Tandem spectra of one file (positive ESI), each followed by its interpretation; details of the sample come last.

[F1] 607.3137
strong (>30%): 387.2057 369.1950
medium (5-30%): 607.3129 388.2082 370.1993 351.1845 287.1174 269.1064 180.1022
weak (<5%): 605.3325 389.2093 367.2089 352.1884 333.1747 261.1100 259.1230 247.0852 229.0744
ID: Ion formula probably C30H48NaO11+. This scan alone may not settle the call. Confidence 0.59. It comes off at 4.6 min.
Assigned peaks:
- 607.3129: precursor
- 387.2057: C19H31O8+
- 369.1950: C19H29O7+
- 351.1845: C19H27O6+

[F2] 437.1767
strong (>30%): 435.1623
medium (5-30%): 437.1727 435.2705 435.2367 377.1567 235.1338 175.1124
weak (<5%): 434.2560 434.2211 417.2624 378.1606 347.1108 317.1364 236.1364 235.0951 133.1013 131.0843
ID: Ion formula probably C20H30NaO9+. It comes off at 4.7 min.

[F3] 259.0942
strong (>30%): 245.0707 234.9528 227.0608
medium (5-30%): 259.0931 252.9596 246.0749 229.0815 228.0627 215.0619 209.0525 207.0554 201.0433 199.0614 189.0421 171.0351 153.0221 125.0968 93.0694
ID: Probably not a sample metabolite as such: iron adduct ion, FeC9H24O3Na+. Confidence 0.88. It comes off at 4.8 min.

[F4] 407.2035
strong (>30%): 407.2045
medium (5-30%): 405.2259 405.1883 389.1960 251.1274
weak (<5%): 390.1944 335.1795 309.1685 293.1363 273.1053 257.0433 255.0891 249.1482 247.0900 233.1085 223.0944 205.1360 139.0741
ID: Ion formula probably C20H32NaO7+. This scan alone may not settle the call. It comes off at 4.2 min.

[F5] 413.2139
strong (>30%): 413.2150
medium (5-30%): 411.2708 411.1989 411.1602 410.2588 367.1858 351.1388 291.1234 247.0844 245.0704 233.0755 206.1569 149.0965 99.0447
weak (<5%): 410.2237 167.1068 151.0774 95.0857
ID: Ion formula probably C19H34NaO8+. Another ion of the same compound would help confirm this. It comes off at 4.4 min.

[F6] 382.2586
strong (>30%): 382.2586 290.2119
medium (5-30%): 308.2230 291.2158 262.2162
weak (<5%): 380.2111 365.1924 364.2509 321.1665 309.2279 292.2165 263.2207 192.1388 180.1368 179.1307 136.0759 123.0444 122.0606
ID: Ion C21H36NO5+, likely [M+H]+ of C21H35NO5; structure open. Confidence 0.88. It comes off at 4.0 min.
Assigned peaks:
- 382.2586: precursor
- 308.2230: C18H30NO3+ (loss of C3H6O2)
- 290.2119: C18H28NO2+ (loss of C3H8O3)
- 262.2162: C17H28NO+

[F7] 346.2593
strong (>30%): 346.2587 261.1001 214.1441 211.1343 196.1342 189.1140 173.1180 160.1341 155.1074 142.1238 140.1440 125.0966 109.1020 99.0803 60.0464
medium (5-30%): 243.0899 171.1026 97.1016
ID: Ion C18H36NO5+, likely [M+H]+ of C18H35NO5; structure open. This scan alone may not settle the call. Confidence 0.77. It comes off at 4.0 min.
Assigned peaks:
- 346.2587: precursor
- 214.1441: C11H20NO3+
- 189.1140: C9H17O4+
- 173.1180: C9H17O3+
- 171.1026: C9H15O3+
- 160.1341: C8H18NO2+
- 155.1074: C9H15O2+
- 142.1238: C8H16NO+
- 140.1440: C9H18N+
- 125.0966: C8H13O+
- 109.1020: C8H13+
- 99.0803: C6H11O+
- 97.1016: C7H13+

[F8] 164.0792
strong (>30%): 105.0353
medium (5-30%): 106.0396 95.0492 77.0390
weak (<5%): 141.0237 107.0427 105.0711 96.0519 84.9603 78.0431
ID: Ion formula C10H11O2+; adduct and structure open. What was isolated is the M+1 isotope of that ion. Confidence 0.94. It comes off at 4.5 min.

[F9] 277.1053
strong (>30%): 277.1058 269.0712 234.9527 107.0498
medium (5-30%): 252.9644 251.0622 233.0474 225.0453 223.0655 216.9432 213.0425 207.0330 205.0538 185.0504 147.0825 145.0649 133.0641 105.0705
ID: Likely inorganic or metal-containing ion. This scan alone may not settle the call. Confidence 0.76. It comes off at 3.9 min.

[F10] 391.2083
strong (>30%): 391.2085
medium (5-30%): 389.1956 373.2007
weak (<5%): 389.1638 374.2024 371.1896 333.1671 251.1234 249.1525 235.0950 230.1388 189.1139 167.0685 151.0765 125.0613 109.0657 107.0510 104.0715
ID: Ion formula probably C20H32NaO6+. Confidence 0.66. It comes off at 4.1 min.
Assigned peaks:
- 391.2085: precursor
- 373.2007: C20H30NaO5+ (loss of H2O)
- 251.1234: C12H20NaO4+
- 189.1139: C9H17O4+
- 167.0685: C7H12NaO3+
- 151.0765: C9H11O2+
- 125.0613: C7H9O2+
- 109.0657: C7H9O+
- 107.0510: C7H7O+

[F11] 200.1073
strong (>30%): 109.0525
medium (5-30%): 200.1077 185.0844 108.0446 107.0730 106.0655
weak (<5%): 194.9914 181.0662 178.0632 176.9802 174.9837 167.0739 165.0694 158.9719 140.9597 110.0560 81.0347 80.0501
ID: Tentatively 3-(4-methylanilino)phenol, Cc1ccc(Nc2cccc(O)c2)cc1 or a related isomer (C13H13NO, [M+H]+). Likely class: Benzene and substituted derivatives. Confidence 0.50. It comes off at 5.1 min.
Assigned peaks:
- 200.1077: precursor
- 108.0446: C6H6NO+ (loss of C7H8)
- 106.0655: C7H8N+ (loss of C6H6O)
- 80.0501: C5H6N+

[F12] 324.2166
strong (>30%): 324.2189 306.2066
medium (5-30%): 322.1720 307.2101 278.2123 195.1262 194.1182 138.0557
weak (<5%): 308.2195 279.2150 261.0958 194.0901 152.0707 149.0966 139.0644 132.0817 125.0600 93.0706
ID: Ion formula probably C18H30NO4+. This scan alone may not settle the call. Confidence 0.75. It comes off at 4.3 min.
Assigned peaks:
- 324.2189: precursor
- 306.2066: C18H28NO3+ (loss of H2O)
- 278.2123: C17H28NO2+ (loss of CH2O2)
- 194.1182: C11H16NO2+
- 152.0707: C8H10NO2+
- 138.0557: C7H8NO2+

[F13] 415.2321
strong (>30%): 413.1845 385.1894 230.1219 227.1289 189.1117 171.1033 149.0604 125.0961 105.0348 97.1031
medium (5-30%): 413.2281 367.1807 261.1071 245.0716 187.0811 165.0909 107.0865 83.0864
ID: Ion formula probably C21H35O8+. This scan alone may not settle the call. Confidence 0.86. It comes off at 4.8 min.
Assigned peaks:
- 385.1894: C19H29O8+ (loss of C2H6)
- 227.1289: C12H19O4+
- 189.1117: C9H17O4+
- 171.1033: C9H15O3+
- 165.0909: C10H13O2+
- 149.0604: C9H9O2+
- 125.0961: C8H13O+
- 107.0865: C8H11+
- 105.0348: C7H5O+
- 97.1031: C7H13+
- 83.0864: C6H11+

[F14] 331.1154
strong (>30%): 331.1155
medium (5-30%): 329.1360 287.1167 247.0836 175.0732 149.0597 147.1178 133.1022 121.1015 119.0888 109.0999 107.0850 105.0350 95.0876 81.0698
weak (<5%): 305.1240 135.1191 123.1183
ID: Ion formula probably C18H19O6+. This scan alone may not settle the call. Confidence 0.70. It comes off at 4.7 min.
Assigned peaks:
- 331.1155: precursor
- 149.0597: C9H9O2+
- 147.1178: C11H15+
- 133.1022: C10H13+
- 121.1015: C9H13+
- 109.0999: C8H13+
- 107.0850: C8H11+
- 105.0350: C7H5O+
- 95.0876: C7H11+
- 81.0698: C6H9+

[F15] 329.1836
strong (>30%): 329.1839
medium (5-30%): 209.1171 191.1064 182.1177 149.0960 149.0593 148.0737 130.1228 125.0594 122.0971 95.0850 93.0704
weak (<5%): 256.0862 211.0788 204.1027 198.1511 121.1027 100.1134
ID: Ion formula probably C17H26N2NaO3+. This scan alone may not settle the call. Confidence 0.70. It comes off at 4.3 min.
Assigned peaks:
- 329.1839: precursor
- 204.1027: C12H14NO2+
- 198.1511: C11H20NO2+
- 182.1177: C10H16NO2+
- 149.0960: C10H13O+
- 148.0737: C7H11NNaO+
- 130.1228: C7H16NO+
- 122.0971: C8H12N+
- 121.1027: C9H13+
- 100.1134: C6H14N+
- 93.0704: C7H9+

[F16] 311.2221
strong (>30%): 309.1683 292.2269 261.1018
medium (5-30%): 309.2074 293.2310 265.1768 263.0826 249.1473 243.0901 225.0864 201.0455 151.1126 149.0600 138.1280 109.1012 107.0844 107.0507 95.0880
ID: Ion formula probably C18H31O4+. This scan alone may not settle the call. Much of the strong signal is not assigned to this ion. It comes off at 4.0 min.

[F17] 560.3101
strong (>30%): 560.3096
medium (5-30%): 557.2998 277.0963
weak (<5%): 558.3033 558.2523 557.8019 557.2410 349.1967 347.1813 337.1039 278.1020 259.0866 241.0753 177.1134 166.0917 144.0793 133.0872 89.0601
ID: Ion formula probably C27H46NO11+. This scan alone may not settle the call. Confidence 0.65. It comes off at 4.0 min.
Assigned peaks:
- 560.3096: precursor
- 177.1134: C8H17O4+
- 133.0872: C6H13O3+
- 89.0601: C4H9O2+

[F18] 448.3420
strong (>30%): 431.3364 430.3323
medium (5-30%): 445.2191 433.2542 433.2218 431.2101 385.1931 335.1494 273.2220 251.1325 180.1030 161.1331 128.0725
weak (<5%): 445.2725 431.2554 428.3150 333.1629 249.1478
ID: Ion formula probably C27H46NO4+. Confidence 0.79. It comes off at 4.0 min.
Assigned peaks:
- 430.3323: C27H44NO3+ (loss of H2O)
- 273.2220: C19H29O+
- 249.1478: C15H21O3+
- 180.1030: C10H14NO2+
- 161.1331: C12H17+
- 128.0725: C6H10NO2+

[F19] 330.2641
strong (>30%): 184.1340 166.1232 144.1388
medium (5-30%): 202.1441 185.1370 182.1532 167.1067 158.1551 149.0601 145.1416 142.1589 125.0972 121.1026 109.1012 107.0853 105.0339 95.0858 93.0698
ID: Ion formula probably C18H36NO4+. This scan alone may not settle the call. Confidence 0.74. It comes off at 4.4 min.
Assigned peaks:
- 202.1441: C10H20NO3+
- 184.1340: C10H18NO2+
- 182.1532: C11H20NO+
- 167.1067: C10H15O2+
- 166.1232: C10H16NO+
- 158.1551: C9H20NO+
- 149.0601: C9H9O2+
- 144.1388: C8H18NO+
- 142.1589: C9H20N+
- 125.0972: C8H13O+
- 121.1026: C9H13+
- 109.1012: C8H13+
- 107.0853: C8H11+
- 105.0339: C7H5O+
- 95.0858: C7H11+
- 93.0698: C7H9+

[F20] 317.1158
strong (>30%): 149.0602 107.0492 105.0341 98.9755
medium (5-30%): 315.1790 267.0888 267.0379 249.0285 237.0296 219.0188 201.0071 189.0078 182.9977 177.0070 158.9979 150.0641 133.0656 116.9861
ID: Ion C15H22ClO5+, likely [M+H]+ of C15H21ClO5; structure open. Confidence 0.82. It comes off at 4.1 min.
Structure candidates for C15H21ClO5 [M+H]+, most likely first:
- 2-[2-[2-(2-chloroethoxy)ethoxy]ethoxy]ethyl benzoate, O=C(OCCOCCOCCOCCCl)c1ccccc1 (in silico), p=0.13
- something else, p=0.87
Assigned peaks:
- 237.0296: C12H10ClO3+ (loss of C3H12O2)
- 219.0188: C12H8ClO2+ (loss of C3H14O3)
- 149.0602: C9H9O2+
- 133.0656: C9H9O+
- 107.0492: C7H7O+
- 105.0341: C7H5O+

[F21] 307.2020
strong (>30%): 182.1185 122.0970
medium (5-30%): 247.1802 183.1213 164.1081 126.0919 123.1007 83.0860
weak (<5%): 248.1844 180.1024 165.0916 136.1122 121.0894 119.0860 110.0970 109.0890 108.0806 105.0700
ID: Ion formula probably C17H27N2O3+. Confidence 0.51. It comes off at 4.4 min.
Assigned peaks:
- 247.1802: C15H23N2O+ (loss of C2H4O2)
- 182.1185: C10H16NO2+
- 164.1081: C10H14NO+
- 136.1122: C9H14N+
- 126.0919: C7H12NO+
- 122.0970: C8H12N+
- 83.0860: C6H11+

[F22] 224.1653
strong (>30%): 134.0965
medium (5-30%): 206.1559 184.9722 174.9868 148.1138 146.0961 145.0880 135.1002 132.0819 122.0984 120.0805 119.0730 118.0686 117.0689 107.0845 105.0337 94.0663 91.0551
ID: Ion C13H22NO2+, likely [M+H]+ of C13H21NO2; structure open. This scan alone may not settle the call. Confidence 0.78. It comes off at 4.6 min.
Assigned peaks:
- 206.1559: C13H20NO+ (loss of H2O)
- 148.1138: C10H14N+ (loss of C3H8O2)
- 146.0961: C10H12N+ (loss of C3H10O2)
- 134.0965: C9H12N+ (loss of C4H10O2)
- 122.0984: C8H12N+
- 120.0805: C8H10N+
- 117.0689: C9H9+
- 107.0845: C8H11+
- 105.0337: C7H5O+
- 94.0663: C6H8N+
- 91.0551: C7H7+

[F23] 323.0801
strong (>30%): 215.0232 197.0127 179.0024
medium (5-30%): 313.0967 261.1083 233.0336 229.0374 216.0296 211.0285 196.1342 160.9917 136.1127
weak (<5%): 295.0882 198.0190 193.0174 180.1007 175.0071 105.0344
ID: Likely metal adduct ion. Confidence 0.58. It comes off at 4.5 min.

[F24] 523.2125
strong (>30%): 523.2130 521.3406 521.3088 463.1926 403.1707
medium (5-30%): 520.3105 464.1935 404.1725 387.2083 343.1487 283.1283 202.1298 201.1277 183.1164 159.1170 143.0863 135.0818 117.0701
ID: Ion C24H36NaO11+, likely [M+Na]+ of C24H36O11; structure open. This scan alone may not settle the call. Confidence 0.78. It comes off at 5.0 min.
Assigned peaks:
- 523.2130: precursor
- 463.1926: C22H32NaO9+ (loss of C2H4O2)
- 403.1707: C20H28NaO7+
- 343.1487: C18H24NaO5+
- 283.1283: C16H20NaO3+
- 159.1170: C12H15+
- 143.0863: C11H11+
- 135.0818: C9H11O+
- 117.0701: C9H9+

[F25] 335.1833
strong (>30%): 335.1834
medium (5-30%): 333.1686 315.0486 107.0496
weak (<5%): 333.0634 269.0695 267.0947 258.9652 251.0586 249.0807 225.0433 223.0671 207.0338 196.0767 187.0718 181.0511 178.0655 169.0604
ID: Ion formula probably C17H28NaO5+. Another ion of the same compound would help confirm this. It comes off at 3.9 min.

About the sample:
Source: Homo sapiens
Instrument: impact
Method: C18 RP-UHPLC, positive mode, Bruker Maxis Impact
Material: Stool
Dataset: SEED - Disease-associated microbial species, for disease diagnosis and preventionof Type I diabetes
